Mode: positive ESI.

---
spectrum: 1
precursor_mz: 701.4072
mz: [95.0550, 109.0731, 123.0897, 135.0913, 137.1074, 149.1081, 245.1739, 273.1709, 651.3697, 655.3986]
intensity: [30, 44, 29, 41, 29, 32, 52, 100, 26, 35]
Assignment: Mass differences fit CH2O2 to 655.3986. Fragments with one fitting formula: 137.1074 C8H13N2+, 135.0913 C8H11N2+. RT = 6.5 min

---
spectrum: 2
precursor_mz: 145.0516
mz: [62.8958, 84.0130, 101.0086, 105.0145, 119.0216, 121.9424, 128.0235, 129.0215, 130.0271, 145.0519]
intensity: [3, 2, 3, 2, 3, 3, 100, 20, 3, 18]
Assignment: Candidate ion formulas, none certain: C7H5N4+, score 0.93. RT = 7.1 min

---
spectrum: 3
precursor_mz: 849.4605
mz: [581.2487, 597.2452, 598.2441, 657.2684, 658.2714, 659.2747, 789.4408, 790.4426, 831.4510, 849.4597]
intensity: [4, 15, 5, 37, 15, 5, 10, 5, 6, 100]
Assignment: Mass differences fit H2O to 831.4510, C2H4O2 to 789.4408. RT = 6.6 min

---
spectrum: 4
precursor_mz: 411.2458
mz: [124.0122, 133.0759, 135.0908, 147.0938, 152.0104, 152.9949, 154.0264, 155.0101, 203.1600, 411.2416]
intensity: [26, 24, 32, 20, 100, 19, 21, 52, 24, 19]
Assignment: Fragments with one fitting formula: 135.0908 C8H11N2+, 133.0759 C8H9N2+. RT = 5.9 min

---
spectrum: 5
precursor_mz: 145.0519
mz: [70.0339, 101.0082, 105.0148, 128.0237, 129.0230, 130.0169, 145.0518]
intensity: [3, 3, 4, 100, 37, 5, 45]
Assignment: Ion C7H5N4+, likely [M+H]+ of C7H4N4; structure open. This scan alone may not settle the call. (p = 0.80). RT = 6.7 min

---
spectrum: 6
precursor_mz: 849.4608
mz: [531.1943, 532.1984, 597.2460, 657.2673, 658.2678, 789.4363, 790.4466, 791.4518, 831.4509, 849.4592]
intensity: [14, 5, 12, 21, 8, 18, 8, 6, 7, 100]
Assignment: Mass differences fit H2O to 831.4509, C2H4O2 to 789.4363. RT = 6.6 min

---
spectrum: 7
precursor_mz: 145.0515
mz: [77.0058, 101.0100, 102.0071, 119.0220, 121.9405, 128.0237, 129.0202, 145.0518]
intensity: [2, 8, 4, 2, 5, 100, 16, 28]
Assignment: Mass differences fit NH3 to 128.0237. Candidate ion formulas, none certain: C7H5N4+, score 0.95. If right, neutral C7H4N4, [M+H]+. RT = 6.9 min

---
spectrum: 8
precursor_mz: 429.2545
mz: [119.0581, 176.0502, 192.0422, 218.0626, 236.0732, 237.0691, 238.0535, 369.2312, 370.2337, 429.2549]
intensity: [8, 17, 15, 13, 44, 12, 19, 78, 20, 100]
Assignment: Mass differences fit C2H4O2 to 369.2312. RT = 5.8 min

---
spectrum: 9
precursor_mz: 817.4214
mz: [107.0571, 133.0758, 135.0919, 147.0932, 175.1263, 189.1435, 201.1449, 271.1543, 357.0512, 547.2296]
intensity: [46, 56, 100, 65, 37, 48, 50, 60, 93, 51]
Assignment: Fragments with one fitting formula: 135.0919 C8H11N2+, 133.0758 C8H9N2+. RT = 5.9 min

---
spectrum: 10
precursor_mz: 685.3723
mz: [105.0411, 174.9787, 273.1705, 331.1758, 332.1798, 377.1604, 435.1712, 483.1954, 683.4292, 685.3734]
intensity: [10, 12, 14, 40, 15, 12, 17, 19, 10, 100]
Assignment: No annotation. RT = 6.5 min

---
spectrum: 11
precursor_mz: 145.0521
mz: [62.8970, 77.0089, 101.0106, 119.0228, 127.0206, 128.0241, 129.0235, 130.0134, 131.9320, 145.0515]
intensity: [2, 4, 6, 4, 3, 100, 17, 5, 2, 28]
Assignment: Ion formula probably C6H10ClN2+. This scan alone may not settle the call. RT = 7.0 min

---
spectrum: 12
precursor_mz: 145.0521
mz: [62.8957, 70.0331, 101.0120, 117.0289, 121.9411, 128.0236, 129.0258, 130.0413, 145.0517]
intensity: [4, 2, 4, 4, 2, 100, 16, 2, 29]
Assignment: Ion formula probably C6H10ClN2+. This scan alone may not settle the call. RT = 7.0 min

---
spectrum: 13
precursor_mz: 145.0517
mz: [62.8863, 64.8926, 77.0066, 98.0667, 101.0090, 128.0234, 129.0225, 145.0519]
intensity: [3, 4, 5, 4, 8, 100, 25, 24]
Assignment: Ion C7H5N4+, likely [M+H]+ of C7H4N4; structure open. This scan alone may not settle the call. (p = 0.83). RT = 6.8 min

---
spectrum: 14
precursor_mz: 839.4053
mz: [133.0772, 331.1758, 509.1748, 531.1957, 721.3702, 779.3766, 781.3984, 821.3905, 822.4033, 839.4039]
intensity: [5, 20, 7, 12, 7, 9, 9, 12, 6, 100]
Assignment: Mass differences fit H2O to 821.3905. RT = 6.0 min

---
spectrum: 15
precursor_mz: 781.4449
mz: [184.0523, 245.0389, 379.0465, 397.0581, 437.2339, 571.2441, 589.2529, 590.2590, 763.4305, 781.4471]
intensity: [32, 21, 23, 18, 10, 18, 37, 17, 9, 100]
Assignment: Mass differences fit H2O to 763.4305. RT = 6.5 min

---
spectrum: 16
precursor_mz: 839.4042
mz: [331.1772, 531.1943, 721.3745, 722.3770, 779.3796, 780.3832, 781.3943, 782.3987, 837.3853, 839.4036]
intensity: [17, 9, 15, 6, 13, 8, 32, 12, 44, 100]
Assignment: Mass differences fit C2H4O2 to 779.3796. RT = 5.9 min

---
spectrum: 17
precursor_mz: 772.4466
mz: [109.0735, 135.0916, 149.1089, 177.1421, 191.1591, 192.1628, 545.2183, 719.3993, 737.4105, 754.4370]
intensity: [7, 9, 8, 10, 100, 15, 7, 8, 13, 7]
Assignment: Mass differences fit H2O + NH3 to 737.4105. Fragments with one fitting formula: 135.0916 C8H11N2+. RT = 6.8 min

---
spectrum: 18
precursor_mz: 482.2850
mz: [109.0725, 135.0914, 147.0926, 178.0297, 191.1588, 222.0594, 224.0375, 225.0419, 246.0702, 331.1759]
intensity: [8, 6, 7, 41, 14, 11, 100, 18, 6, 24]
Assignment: Fragments with one fitting formula: 135.0914 C8H11N2+. RT = 5.9 min

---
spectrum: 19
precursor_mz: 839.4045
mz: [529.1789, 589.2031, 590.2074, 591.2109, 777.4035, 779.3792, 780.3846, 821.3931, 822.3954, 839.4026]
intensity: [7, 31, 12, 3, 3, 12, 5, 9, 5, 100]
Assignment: Mass differences fit H2O to 821.3931, C2H4O2 to 779.3792. RT = 5.9 min

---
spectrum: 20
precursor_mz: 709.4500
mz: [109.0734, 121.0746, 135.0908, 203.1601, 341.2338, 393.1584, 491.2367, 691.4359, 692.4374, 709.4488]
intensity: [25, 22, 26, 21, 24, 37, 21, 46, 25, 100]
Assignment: Mass differences fit H2O to 691.4359. Fragments with one fitting formula: 135.0908 C8H11N2+. RT = 6.6 min

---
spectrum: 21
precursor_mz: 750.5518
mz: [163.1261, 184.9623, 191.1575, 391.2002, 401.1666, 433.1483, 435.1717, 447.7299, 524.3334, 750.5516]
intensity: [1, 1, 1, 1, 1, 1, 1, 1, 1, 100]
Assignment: Ion formula probably C41H77NNaO9+. This scan alone may not settle the call. RT = 7.1 min

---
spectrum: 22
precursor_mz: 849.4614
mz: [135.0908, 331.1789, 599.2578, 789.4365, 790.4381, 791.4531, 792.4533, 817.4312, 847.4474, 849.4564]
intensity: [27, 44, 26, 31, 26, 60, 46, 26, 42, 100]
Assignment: Mass differences fit CH4O to 817.4312, C2H4O2 to 789.4365. Fragments with one fitting formula: 135.0908 C8H11N2+. RT = 6.7 min

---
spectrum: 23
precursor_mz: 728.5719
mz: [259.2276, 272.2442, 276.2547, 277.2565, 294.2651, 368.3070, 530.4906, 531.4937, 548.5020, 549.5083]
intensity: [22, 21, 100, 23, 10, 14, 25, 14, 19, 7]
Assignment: Tentatively the lipid HexCer 35:2;O3 (C41H77NO9, [M+H]+). This scan alone may not settle the call. (p = 0.66). RT = 7.1 min.
Fragment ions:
  m/z 548.5020 C35H66NO3+ (loss of C6H12O6)
  m/z 531.4937 C39H63+ (loss of C2H15NO9)
  m/z 368.3070 C26H40O+•
  m/z 276.2547 C15H34NO3+
  m/z 259.2276 C15H31O3+

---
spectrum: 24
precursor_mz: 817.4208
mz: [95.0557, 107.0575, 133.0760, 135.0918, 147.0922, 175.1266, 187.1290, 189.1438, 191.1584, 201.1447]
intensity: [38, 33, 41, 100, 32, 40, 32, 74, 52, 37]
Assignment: Fragments with one fitting formula: 135.0918 C8H11N2+, 133.0760 C8H9N2+. RT = 5.9 min

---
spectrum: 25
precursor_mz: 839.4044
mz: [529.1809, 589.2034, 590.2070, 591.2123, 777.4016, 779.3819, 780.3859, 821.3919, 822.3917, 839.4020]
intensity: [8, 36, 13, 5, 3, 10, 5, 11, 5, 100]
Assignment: Mass differences fit H2O to 821.3919, C2H4O2 to 779.3819. RT = 5.9 min

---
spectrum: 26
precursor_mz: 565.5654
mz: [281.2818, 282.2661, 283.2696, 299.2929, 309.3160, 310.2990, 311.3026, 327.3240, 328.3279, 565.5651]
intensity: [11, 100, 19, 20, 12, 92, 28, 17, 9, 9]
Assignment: Candidate ion formulas, none certain: C36H73N2O2+, score 0.09. RT = 7.4 min

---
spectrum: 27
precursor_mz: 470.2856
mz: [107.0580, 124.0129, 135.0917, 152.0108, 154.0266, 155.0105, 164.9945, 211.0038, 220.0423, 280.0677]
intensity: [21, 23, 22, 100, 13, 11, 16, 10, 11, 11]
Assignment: Fragments with one fitting formula: 135.0917 C8H11N2+. RT = 5.9 min

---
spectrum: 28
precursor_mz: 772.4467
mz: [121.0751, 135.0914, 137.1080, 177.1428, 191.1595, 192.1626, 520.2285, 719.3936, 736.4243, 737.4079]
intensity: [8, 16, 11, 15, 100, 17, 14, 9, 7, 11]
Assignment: Mass differences fit H2O + NH3 to 737.4079. Fragments with one fitting formula: 137.1080 C8H13N2+, 135.0914 C8H11N2+. RT = 6.8 min

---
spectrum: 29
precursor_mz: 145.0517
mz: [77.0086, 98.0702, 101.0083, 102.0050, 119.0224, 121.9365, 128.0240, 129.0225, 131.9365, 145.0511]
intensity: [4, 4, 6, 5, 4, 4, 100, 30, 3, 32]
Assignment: Ion C7H5N4+, likely [M+H]+ of C7H4N4; structure open. This scan alone may not settle the call. (p = 0.82). RT = 6.7 min

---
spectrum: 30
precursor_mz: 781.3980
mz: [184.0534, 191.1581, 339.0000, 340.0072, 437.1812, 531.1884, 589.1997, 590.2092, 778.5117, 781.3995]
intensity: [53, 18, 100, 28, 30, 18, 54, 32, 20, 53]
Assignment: Not annotated. RT = 6.7 min

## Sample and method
Species named by the depositors: Several mushrooms species
Instrument: impact HD
Material: mushroom fruiting body tissue
Setting: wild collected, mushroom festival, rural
Extract: methanol
Title: Mount Pisgah Mushrooms 2019 Samples
Keywords: Mushrooms, Mount Pisgah
